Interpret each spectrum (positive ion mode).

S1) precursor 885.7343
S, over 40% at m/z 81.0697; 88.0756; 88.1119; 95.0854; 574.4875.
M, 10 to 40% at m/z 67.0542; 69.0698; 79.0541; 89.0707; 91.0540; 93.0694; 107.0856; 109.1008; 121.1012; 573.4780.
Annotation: Low-mass fragments fit 109.1008 C8H13+, 95.0854 C7H11+, 93.0694 C7H9+, 88.1119 C5H14N+, 88.0756 C4H10NO+, 81.0697 C6H9+, 79.0541 C6H7+, 67.0542 C5H7+. Collision energy 27.5.

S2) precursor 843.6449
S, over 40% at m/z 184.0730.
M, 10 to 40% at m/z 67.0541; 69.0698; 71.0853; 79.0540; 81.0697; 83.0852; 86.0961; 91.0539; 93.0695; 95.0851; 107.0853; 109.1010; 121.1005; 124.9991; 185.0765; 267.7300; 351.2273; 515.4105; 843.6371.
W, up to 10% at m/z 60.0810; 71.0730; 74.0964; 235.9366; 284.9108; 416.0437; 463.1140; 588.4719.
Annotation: Low-mass fragments fit 95.0851 C7H11+, 93.0695 C7H9+, 91.0539 C7H7+, 86.0961 C5H12N+, 83.0852 C6H11+, 81.0697 C6H9+, 69.0698 C5H9+, 67.0541 C5H7+. Often a marker: 91.0539 (benzyl or tropylium); isomers are possible. Collision energy 27.5.

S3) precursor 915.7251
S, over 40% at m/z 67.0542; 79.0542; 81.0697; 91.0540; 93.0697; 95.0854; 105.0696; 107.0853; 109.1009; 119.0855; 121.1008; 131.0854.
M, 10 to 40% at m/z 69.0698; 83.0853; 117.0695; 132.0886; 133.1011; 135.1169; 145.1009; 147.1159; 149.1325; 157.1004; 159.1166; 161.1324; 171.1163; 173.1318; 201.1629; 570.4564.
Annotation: Tentative composition C59H96NO6+. Collision energy 27.5.

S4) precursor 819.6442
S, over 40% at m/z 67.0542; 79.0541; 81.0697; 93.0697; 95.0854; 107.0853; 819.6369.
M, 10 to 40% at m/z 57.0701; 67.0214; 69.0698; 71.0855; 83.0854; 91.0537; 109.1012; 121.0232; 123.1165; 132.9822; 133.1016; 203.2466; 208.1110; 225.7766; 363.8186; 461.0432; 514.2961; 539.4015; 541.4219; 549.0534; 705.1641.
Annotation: Low-mass fragments fit 109.1012 C8H13+, 107.0853 C8H11+, 95.0854 C7H11+, 93.0697 C7H9+, 81.0697 C6H9+, 79.0541 C6H7+, 67.0542 C5H7+, 57.0701 C4H9+. Collision energy 27.5.

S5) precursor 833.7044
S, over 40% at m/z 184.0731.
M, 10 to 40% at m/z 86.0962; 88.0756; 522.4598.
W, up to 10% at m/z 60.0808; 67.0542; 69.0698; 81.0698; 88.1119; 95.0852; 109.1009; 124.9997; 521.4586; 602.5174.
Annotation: Low-mass fragments fit 95.0852 C7H11+, 88.1119 C5H14N+, 88.0756 C4H10NO+, 86.0962 C5H12N+, 81.0698 C6H9+, 67.0542 C5H7+, 60.0808 C3H10N+. Collision energy 27.5.

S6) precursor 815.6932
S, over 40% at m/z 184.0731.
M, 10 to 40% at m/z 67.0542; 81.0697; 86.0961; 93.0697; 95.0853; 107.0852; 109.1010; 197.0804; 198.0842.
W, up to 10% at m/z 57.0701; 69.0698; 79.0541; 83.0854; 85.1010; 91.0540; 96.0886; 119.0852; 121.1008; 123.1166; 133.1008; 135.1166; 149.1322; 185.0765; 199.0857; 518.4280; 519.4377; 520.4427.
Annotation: Low-mass fragments fit 109.1010 C8H13+, 107.0852 C8H11+, 95.0853 C7H11+, 93.0697 C7H9+, 86.0961 C5H12N+, 81.0697 C6H9+, 67.0542 C5H7+, 57.0701 C4H9+. Collision energy 27.5.

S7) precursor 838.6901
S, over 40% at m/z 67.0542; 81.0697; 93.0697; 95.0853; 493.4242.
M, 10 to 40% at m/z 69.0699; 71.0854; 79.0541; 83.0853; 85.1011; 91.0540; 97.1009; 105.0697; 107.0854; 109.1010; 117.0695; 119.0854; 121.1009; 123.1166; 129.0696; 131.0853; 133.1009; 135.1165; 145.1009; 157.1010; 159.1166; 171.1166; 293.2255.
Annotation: C53H92NO6+; most likely C53H88O6 as [M+NH4]+. No structure assigned. Collision energy 27.5.

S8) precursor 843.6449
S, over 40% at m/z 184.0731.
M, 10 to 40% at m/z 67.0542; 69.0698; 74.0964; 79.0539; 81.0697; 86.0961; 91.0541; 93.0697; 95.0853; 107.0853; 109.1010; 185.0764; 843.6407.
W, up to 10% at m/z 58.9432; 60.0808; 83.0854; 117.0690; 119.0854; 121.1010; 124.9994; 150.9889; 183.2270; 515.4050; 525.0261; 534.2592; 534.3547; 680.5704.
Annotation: Low-mass fragments fit 109.1010 C8H13+, 107.0853 C8H11+, 95.0853 C7H11+, 91.0541 C7H7+, 86.0961 C5H12N+, 81.0697 C6H9+, 69.0698 C5H9+, 67.0542 C5H7+. Collision energy 27.5.

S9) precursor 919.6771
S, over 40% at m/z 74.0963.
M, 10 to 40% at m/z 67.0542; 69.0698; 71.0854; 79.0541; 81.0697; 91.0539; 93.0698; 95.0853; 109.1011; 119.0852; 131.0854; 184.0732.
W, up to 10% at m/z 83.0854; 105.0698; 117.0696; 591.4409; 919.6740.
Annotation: The ion is C59H92NaO6+. Likely class: Glycerolipids. Another ion of the same compound would help confirm this. Collision energy 27.5.

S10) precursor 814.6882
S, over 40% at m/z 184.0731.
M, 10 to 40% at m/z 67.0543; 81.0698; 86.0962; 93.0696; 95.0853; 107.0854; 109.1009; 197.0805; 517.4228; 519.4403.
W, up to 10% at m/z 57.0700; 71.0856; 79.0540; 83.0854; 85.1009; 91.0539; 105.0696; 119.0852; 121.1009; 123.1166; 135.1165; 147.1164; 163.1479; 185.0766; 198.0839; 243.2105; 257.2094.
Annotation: Low-mass fragments fit 121.1009 C9H13+, 109.1009 C8H13+, 107.0854 C8H11+, 95.0853 C7H11+, 93.0696 C7H9+, 86.0962 C5H12N+, 81.0698 C6H9+, 67.0543 C5H7+. Collision energy 27.5.

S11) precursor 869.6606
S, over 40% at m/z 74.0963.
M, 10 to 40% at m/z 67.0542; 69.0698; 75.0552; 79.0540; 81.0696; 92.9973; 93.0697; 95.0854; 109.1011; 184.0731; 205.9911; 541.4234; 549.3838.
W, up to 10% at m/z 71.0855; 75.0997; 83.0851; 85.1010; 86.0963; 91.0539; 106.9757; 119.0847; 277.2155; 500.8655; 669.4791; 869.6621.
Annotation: The ion is C55H90NaO6+. Likely class: Glycerolipids. Another ion of the same compound would help confirm this. Collision energy 27.5.

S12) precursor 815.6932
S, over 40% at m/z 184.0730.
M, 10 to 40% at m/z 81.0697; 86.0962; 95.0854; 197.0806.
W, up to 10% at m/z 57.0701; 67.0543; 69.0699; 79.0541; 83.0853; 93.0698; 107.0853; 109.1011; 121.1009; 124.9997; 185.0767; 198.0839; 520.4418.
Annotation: Low-mass fragments fit 121.1009 C9H13+, 109.1011 C8H13+, 107.0853 C8H11+, 95.0854 C7H11+, 93.0698 C7H9+, 86.0962 C5H12N+, 81.0697 C6H9+, 67.0543 C5H7+. Collision energy 27.5.

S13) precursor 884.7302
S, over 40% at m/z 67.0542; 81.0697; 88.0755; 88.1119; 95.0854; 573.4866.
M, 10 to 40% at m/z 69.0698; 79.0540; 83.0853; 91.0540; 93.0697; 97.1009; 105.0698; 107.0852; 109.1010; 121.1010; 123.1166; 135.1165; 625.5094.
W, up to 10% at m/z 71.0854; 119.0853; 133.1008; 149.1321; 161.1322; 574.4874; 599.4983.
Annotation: Low-mass fragments fit 121.1010 C9H13+, 109.1010 C8H13+, 95.0854 C7H11+, 93.0697 C7H9+, 88.1119 C5H14N+, 88.0755 C4H10NO+, 81.0697 C6H9+, 67.0542 C5H7+. Collision energy 27.5.

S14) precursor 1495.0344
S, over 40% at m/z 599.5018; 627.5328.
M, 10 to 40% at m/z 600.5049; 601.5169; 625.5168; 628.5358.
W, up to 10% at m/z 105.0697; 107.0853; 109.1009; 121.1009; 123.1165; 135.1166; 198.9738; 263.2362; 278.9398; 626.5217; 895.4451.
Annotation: Tentative composition C83H150NO17P2+. Some main peaks are unassigned, so the spectrum may be mixed. Collision energy 27.5.

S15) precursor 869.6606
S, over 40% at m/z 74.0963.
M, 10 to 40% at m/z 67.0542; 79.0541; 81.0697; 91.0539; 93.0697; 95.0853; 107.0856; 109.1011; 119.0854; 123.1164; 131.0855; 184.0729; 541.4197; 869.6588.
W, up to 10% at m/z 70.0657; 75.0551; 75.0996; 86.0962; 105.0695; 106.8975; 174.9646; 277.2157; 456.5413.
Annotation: The ion is C55H90NaO6+. Likely class: Glycerolipids. Another ion of the same compound would help confirm this. Collision energy 27.5.

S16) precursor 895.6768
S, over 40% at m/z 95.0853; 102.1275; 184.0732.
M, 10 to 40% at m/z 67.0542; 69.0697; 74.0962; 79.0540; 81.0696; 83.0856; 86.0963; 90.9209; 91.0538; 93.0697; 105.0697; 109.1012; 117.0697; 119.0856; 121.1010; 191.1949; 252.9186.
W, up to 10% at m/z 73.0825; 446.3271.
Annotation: Low-mass fragments fit 109.1012 C8H13+, 102.1275 C6H16N+, 95.0853 C7H11+, 91.0538 C7H7+, 81.0696 C6H9+, 79.0540 C6H7+, 74.0962 C4H12N+, 67.0542 C5H7+. Often a marker: 91.0538 (benzyl or tropylium); isomers are possible. Collision energy 27.5.

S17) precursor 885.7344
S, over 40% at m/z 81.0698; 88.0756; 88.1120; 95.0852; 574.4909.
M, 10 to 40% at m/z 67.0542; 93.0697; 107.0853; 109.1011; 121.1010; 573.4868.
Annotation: Low-mass fragments fit 109.1011 C8H13+, 107.0853 C8H11+, 95.0852 C7H11+, 93.0697 C7H9+, 88.1120 C5H14N+, 88.0756 C4H10NO+, 81.0698 C6H9+, 67.0542 C5H7+. Collision energy 27.5.

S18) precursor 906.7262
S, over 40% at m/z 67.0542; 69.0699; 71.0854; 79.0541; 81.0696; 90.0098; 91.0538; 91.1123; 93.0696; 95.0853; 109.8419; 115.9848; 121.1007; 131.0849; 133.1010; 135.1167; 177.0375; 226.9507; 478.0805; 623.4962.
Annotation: A weak lead: PC O-46:5, C54H100NO7P, [M+H]+. The call may need more than this one scan. Collision energy 27.5.

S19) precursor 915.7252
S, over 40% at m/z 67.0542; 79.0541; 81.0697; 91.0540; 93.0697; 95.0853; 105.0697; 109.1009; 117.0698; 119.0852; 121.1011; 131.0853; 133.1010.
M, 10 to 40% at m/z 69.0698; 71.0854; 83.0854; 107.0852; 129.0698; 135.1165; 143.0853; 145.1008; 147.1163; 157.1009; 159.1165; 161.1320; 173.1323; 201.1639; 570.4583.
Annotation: Tentative composition C59H96NO6+. Collision energy 27.5.
